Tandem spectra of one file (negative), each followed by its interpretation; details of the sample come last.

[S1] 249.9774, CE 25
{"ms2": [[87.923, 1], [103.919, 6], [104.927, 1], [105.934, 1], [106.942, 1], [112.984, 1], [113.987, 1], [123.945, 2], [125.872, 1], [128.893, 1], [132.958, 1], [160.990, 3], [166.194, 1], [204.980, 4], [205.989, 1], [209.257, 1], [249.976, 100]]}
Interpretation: Likely inorganic or metal-containing ion. (p = 0.80). Retention 1224 s.

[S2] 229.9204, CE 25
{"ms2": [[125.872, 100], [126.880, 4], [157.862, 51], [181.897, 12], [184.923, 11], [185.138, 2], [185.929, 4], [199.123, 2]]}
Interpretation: Likely inorganic or metal-containing ion. (p = 0.80). Retention 1225 s.

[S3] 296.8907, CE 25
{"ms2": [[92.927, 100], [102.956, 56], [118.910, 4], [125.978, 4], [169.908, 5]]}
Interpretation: Probably not a sample metabolite as such: salt cluster ion, C3H3O6Cl2Na4-. This scan alone may not settle the call. (p = 0.92). Retention 1225 s.

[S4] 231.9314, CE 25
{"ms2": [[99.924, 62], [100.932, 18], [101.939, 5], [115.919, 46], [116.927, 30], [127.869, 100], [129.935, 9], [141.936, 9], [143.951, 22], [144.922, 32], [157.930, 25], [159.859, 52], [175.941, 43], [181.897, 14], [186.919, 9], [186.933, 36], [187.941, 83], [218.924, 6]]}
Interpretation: Likely inorganic or metal-containing ion. (p = 0.80). Retention 1225 s.

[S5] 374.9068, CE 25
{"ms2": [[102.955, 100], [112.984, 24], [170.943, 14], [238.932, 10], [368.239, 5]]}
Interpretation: Probably not a sample metabolite as such: salt cluster ion, C5H5O10ClNa5-. (p = 0.97). Retention 1226 s.

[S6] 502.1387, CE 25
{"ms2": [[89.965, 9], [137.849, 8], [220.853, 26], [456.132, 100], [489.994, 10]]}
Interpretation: Precursor loses CH2O2 to 456.132. Formula candidates: C27H30Cl2NO2S-, score 0.10. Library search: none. Retention 1226 s.

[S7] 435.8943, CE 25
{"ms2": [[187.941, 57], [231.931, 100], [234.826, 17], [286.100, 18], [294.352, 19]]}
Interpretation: Likely inorganic or metal-containing ion. (p = 0.65). Retention 1227 s.

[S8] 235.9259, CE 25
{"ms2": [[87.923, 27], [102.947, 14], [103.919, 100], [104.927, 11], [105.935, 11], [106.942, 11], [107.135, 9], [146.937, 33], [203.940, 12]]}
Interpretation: Likely inorganic or metal-containing ion. (p = 0.80). Retention 1227 s.

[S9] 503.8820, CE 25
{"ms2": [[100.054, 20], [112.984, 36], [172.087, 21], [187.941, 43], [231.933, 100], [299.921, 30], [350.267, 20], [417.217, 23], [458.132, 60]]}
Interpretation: Likely inorganic or metal-containing ion. This scan alone may not settle the call. (p = 0.78). Retention 1228 s.

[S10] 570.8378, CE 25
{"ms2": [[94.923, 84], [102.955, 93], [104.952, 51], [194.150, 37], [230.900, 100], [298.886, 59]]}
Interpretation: Likely inorganic or metal-containing ion. (p = 0.80). Retention 1228 s.

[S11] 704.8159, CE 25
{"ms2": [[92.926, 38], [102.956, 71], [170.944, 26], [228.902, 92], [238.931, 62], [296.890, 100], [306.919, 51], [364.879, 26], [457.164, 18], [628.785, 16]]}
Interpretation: Probably not a sample metabolite as such: salt cluster ion, C9H9O18Cl2Na10-. (p = 0.92). Retention 1228 s.

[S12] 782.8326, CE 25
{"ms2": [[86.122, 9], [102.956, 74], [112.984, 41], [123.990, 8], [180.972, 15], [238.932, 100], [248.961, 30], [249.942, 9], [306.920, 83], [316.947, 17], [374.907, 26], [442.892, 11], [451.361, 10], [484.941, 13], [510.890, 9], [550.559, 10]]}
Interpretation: Probably not a sample metabolite as such: salt cluster ion, C11H11O22ClNa11-. (p = 0.92). Retention 1228 s.

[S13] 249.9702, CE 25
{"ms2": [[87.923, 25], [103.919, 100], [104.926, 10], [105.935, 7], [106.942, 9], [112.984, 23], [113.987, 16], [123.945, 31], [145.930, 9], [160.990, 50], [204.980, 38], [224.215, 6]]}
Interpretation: Likely inorganic or metal-containing ion. (p = 0.80) The spectrum may be mixed. Retention 1228 s.

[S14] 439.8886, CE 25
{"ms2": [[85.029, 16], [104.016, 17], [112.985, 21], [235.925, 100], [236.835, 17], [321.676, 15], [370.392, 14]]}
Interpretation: Likely inorganic or metal-containing ion. (p = 0.65). Retention 1228 s.

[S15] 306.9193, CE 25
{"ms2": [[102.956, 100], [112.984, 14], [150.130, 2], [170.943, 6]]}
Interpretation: Likely inorganic or metal-containing ion. (p = 0.80). Retention 1229 s.

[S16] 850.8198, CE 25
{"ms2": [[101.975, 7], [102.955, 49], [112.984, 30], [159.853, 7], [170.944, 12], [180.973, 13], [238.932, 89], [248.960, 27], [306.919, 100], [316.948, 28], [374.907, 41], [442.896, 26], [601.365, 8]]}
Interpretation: Probably not a sample metabolite as such: salt cluster ion, C12H12O24ClNa12-. (p = 0.87). Retention 1229 s.

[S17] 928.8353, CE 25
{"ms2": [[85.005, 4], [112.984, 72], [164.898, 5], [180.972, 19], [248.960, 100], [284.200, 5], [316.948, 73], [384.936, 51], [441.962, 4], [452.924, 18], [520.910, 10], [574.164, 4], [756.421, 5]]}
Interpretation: Probably not a sample metabolite as such: salt cluster ion, C14H10O24F6Na11-. (p = 0.85). Retention 1230 s.

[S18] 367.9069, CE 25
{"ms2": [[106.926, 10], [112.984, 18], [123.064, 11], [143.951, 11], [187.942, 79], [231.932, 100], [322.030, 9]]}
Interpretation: Likely inorganic or metal-containing ion. (p = 0.80). Retention 1230 s.

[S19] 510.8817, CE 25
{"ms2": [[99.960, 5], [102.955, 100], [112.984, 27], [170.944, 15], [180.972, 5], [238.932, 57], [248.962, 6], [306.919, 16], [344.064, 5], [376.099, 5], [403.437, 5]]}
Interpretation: Likely inorganic or metal-containing ion. (p = 0.80). Retention 1230 s.

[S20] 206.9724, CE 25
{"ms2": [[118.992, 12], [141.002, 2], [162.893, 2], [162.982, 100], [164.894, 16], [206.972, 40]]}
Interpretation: Likely inorganic or metal-containing ion. (p = 0.80). Retention 1231 s.

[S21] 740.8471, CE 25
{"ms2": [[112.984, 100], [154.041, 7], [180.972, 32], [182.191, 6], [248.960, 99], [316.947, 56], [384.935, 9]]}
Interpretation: Probably not a sample metabolite as such: salt cluster ion, C11H11O22Na9K-. (p = 0.82). Retention 1231 s.

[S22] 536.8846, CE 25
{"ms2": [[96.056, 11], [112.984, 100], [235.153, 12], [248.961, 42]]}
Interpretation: Likely inorganic or metal-containing ion. (p = 0.65). Retention 1231 s.

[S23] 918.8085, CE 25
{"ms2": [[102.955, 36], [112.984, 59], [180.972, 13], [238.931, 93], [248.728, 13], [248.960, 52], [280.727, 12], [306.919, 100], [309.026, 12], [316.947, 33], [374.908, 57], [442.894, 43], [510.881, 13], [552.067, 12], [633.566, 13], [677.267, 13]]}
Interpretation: Probably not a sample metabolite as such: salt cluster ion, C13H13O26ClNa13-. (p = 0.91). Retention 1231 s.

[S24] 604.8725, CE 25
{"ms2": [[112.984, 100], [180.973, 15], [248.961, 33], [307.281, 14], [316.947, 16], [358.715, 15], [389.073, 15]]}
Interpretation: Likely inorganic or metal-containing ion. (p = 0.80). Retention 1231 s.

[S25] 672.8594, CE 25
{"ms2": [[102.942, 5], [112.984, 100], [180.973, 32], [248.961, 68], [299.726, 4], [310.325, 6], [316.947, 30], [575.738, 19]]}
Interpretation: Likely inorganic or metal-containing ion. (p = 0.80). Retention 1231 s.

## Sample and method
Instrument: Thermo Q Exactive Orbitrap
Sample: run type: pooled QC; method: negative ion mode; sample source: Renal cancer cells (RCC4) Factor Value[Ion; chromatography: Reversed phase; ACQUITY UPLC CSH C18 (150 x 2.1mm,1.7um); material: Renal cancer cells (RCC4)
Title: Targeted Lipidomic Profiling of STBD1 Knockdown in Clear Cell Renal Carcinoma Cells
